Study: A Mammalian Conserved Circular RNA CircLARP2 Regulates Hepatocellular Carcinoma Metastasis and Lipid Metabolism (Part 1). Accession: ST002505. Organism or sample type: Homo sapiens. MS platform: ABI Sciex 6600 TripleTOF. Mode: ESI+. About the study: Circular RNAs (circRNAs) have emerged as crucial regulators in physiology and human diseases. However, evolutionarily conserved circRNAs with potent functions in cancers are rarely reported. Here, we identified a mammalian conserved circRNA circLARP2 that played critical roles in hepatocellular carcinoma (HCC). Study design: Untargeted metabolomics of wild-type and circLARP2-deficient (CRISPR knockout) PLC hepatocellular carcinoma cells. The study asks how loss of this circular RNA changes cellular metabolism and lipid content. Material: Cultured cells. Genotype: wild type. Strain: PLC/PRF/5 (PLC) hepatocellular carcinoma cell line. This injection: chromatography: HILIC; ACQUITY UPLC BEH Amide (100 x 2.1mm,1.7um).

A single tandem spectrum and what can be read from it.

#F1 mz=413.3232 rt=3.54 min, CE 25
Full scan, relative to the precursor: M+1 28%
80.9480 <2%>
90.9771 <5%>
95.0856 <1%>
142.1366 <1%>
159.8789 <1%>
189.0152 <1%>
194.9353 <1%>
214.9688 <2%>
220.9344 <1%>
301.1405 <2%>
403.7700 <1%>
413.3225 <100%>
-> Ion formula C22H46NaO5+; adduct and structure open. This ion alone may not settle the call.
